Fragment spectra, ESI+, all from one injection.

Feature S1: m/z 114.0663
114.066 999 C4H8N3O+ (precursor)
86.072 132 C3H8N3+ (loss of CO)
72.045 21 C3H6NO+ (loss of CH2N2)
72.081 15
79.055 13
104.082 13
69.070 12
96.081 10
68.050 9
58.066 8 C3H8N+ (loss of CN2O)
Annotation: [M+H]+ of C4H7N3O; a weak lead is Creatinine, CN1CC(=O)NC1=N or something close to it. Class: Carboxylic acids and derivatives. RT = 1.4 min Collision energy 30.
Structure candidates, most likely first: Creatinine, CN1CC(=O)NC1=N as [M+H]+ (0.27); Creatine, CN(CC(=O)O)C(=N)N as [M+H-H2O]+ (0.07); something else (0.66)

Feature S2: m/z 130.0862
130.086 999 C6H12NO2+ (precursor)
57.071 632 C4H9+ (loss of C2H3NO2)
74.097 546 C4H12N+ (loss of C2O2)
112.076 165 C6H10NO+ (loss of H2O)
84.045 131 C4H6NO+ (loss of C2H6O)
56.050 113 C3H6N+ (loss of C3H6O2)
85.053 103
84.081 95 C5H10N+ (loss of CH2O2)
86.061 84 C4H8NO+ (loss of C2H4O)
70.066 67 C4H8N+ (loss of C2H4O2)
58.066 63 C3H8N+ (loss of C3H4O2)
88.076 50 C4H10NO+ (loss of C2H2O)
102.091 44 C5H12NO+ (loss of CO)
85.892 36
Annotation: Ion C6H12NO2+, likely [M+H]+ of C6H11NO2; structure open. The spectrum may be mixed. RT = 1.5 min Collision energy 30.

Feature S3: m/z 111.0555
111.056 999 C5H7N2O+ (precursor)
83.061 491 C4H7N2+ (loss of CO)
82.053 349
Annotation: Tentatively Imidazole-4-acetaldehyde, O=CCc1c[nH]cn1 (C5H6N2O, [M+H]+). Class: Azoles. RT = 1.5 min Collision energy 30.
Structure candidates for C5H6N2O [M+H]+, most likely first: Imidazole-4-acetaldehyde, O=CCc1c[nH]cn1 (0.59); something else (0.41)

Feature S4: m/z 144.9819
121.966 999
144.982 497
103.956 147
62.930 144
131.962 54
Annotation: Likely inorganic or metal-containing ion. RT = 1.5 min Collision energy 30.

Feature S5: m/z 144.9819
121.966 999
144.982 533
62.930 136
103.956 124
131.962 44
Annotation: Likely inorganic or metal-containing ion. RT = 1.5 min Collision energy 30.

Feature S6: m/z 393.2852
376.259 999 C21H34N3O3+ (loss of NH3)
Annotation: Best ion formula, uncertain: C21H37N4O3+. This scan alone may not settle the call. RT = 1.5 min Collision energy 30.
Structure candidates for C21H33N3O3 [M+NH4]+, most likely first: CC(C)(C)C(=O)Nc1cc(NC(=O)C(C)(C)C)cc(NC(=O)C(C)(C)C)c1 (0.28); CC(C)(C)C(=O)Nc1ccc(NC(=O)C(C)(C)C)c(NC(=O)C(C)(C)C)c1 (0.04); CC(C)CC(=O)Nc1cc(NC(=O)C(C)(C)C)cc(NC(=O)C(C)(C)C)c1 (0.03); something else (0.65)

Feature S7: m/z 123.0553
123.055 999 C6H7N2O+ (precursor)
80.050 159 C5H6N+ (loss of HNCO)
96.045 45 C5H6NO+ (loss of HCN)
106.029 12 C6H4NO+ (loss of NH3)
78.034 8 C5H4N+ (loss of CH3NO)
Annotation: [M+H]+ of C6H6N2O; probably Nicotinamide, NC(=O)c1cccnc1 or a near isomer. Class: Pyridines and derivatives. RT = 1.4 min Collision energy 30.
Structure candidates for C6H6N2O [M+H]+, most likely first: Nicotinamide, NC(=O)c1cccnc1 (0.45); something else (0.55)

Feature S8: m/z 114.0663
114.066 999 C4H8N3O+ (precursor)
86.072 134 C3H8N3+ (loss of CO)
72.081 17
72.045 14 C3H6NO+ (loss of CH2N2)
79.055 13
96.081 13
104.082 13
68.050 7
69.070 6
Annotation: [M+H]+ of C4H7N3O; a weak lead is Creatinine, CN1CC(=O)NC1=N or something close to it. Class: Carboxylic acids and derivatives. RT = 1.4 min Collision energy 30.
Structure candidates, most likely first: Creatinine, CN1CC(=O)NC1=N as [M+H]+ (0.27); Creatine, CN(CC(=O)O)C(=N)N as [M+H-H2O]+ (0.07); something else (0.66)

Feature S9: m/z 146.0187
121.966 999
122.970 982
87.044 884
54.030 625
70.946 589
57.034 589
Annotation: Likely inorganic or metal-containing ion. This scan alone may not settle the call. RT = 1.5 min Collision energy 30.

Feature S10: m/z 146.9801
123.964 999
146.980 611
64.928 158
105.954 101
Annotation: Probably not a sample metabolite as such: magnesium adduct ion, MgC2H4N2O2Cl+. RT = 1.5 min Collision energy 30.

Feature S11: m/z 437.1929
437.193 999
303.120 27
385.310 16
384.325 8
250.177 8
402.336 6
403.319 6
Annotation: Best ion formula, uncertain: C24H30NaO6+. This scan alone may not settle the call. RT = 1.5 min Collision energy 30.

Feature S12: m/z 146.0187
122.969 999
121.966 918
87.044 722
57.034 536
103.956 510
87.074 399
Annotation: Likely inorganic or metal-containing ion. RT = 1.5 min Collision energy 30.

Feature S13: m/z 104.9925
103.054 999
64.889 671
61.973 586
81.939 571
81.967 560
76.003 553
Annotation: Likely inorganic or metal-containing ion. The spectrum may be mixed. RT = 1.4 min Collision energy 30.

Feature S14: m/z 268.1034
136.062 999 C5H6N5+ (loss of C5H8O4)
Annotation: Best ion formula, uncertain: C10H14N5O4+. RT = 1.5 min Collision energy 30.
Structure candidates for C10H13N5O4 [M+H]+, most likely first: 2-(hydroxymethyl)-5-(2-imino-1H-purin-9-yl)oxolane-3,4-diol, N=c1nc2c(c[nH]1)ncn2C1OC(CO)C(O)C1O (0.09); Adenosine, Nc1ncnc2c1ncn2C1OC(CO)C(O)C1O (0.05); something else (0.86)

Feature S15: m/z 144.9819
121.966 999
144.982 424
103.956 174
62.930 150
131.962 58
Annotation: Likely inorganic or metal-containing ion. RT = 1.4 min Collision energy 30.

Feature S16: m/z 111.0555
111.056 999 C5H7N2O+ (precursor)
83.061 490 C4H7N2+ (loss of CO)
82.053 334
Annotation: Tentatively Imidazole-4-acetaldehyde, O=CCc1c[nH]cn1 (C5H6N2O, [M+H]+). Class: Azoles. RT = 1.5 min Collision energy 30.
Structure candidates for C5H6N2O [M+H]+, most likely first: Imidazole-4-acetaldehyde, O=CCc1c[nH]cn1 (0.59); something else (0.41)

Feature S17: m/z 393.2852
376.259 999 C21H34N3O3+ (loss of NH3)
Annotation: Best ion formula, uncertain: C21H37N4O3+. This scan alone may not settle the call. RT = 1.4 min Collision energy 30.
Structure candidates for C21H33N3O3 [M+NH4]+, most likely first: CC(C)(C)C(=O)Nc1cc(NC(=O)C(C)(C)C)cc(NC(=O)C(C)(C)C)c1 (0.28); CC(C)(C)C(=O)Nc1ccc(NC(=O)C(C)(C)C)c(NC(=O)C(C)(C)C)c1 (0.04); CC(C)CC(=O)Nc1cc(NC(=O)C(C)(C)C)cc(NC(=O)C(C)(C)C)c1 (0.03); something else (0.65)

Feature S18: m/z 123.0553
123.055 999 C6H7N2O+ (precursor)
80.050 154 C5H6N+ (loss of HNCO)
96.045 46 C5H6NO+ (loss of HCN)
106.029 13 C6H4NO+ (loss of NH3)
78.034 7 C5H4N+ (loss of CH3NO)
Annotation: [M+H]+ of C6H6N2O; probably Nicotinamide, NC(=O)c1cccnc1 or a near isomer. Class: Pyridines and derivatives. RT = 1.6 min Collision energy 30.
Structure candidates for C6H6N2O [M+H]+, most likely first: Nicotinamide, NC(=O)c1cccnc1 (0.45); something else (0.55)

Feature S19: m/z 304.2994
304.300 999 C21H38N+ (precursor)
212.237 319 C14H30N+ (loss of C7H8)
91.055 285 C7H7+
256.263 216
58.066 98 C3H8N+
122.081 75
74.061 43
286.274 22
56.050 19 C3H6N+
57.071 16 C4H9+
118.086 14
71.086 14 C5H11+
Annotation: [M]+ of C21H38N; probably Benzododecinium, CCCCCCCCCCCC[N+](C)(C)Cc1ccccc1 or a near isomer. Class: Benzene and substituted derivatives. RT = 1.4 min Collision energy 30.
Structure candidates for C21H38N [M]+, most likely first: Benzododecinium, CCCCCCCCCCCC[N+](C)(C)Cc1ccccc1 (0.45); something else (0.55)

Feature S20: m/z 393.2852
376.259 999 C21H34N3O3+ (loss of NH3)
Annotation: Best ion formula, uncertain: C21H37N4O3+. RT = 1.5 min Collision energy 30.
Structure candidates for C21H33N3O3 [M+NH4]+, most likely first: CC(C)(C)C(=O)Nc1cc(NC(=O)C(C)(C)C)cc(NC(=O)C(C)(C)C)c1 (0.45); something else (0.55)

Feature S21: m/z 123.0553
123.055 999 C6H7N2O+ (precursor)
80.050 156 C5H6N+ (loss of HNCO)
96.045 49 C5H6NO+ (loss of HCN)
106.029 18 C6H4NO+ (loss of NH3)
78.034 7 C5H4N+ (loss of CH3NO)
Annotation: [M+H]+ of C6H6N2O; probably Nicotinamide, NC(=O)c1cccnc1 or a near isomer. Class: Pyridines and derivatives. RT = 1.4 min Collision energy 30.
Structure candidates for C6H6N2O [M+H]+, most likely first: Nicotinamide, NC(=O)c1cccnc1 (0.45); something else (0.55)

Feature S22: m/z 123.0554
123.055 999 C6H7N2O+ (precursor)
80.050 161 C5H6N+ (loss of HNCO)
96.045 54 C5H6NO+ (loss of HCN)
106.029 16 C6H4NO+ (loss of NH3)
78.034 7 C5H4N+ (loss of CH3NO)
Annotation: [M+H]+ of C6H6N2O; probably Nicotinamide, NC(=O)c1cccnc1 or a near isomer. Class: Pyridines and derivatives. RT = 1.5 min Collision energy 30.
Structure candidates for C6H6N2O [M+H]+, most likely first: Nicotinamide, NC(=O)c1cccnc1 (0.45); something else (0.55)

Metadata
Organism or sample type: Mus musculus
Acquired on: Thermo Q Exactive HF-X Orbitrap
Sample metadata: material: Liver; genotype: hepatic Pptc7 knockout; method: HILIC positive mode; extract: acetonitrile/methanol/water 4/4/2; treatment: fasting 18 h; chromatography: HILIC; Merck ZIC-HILIC (2.1x100 mm, 3.5 μm)
Data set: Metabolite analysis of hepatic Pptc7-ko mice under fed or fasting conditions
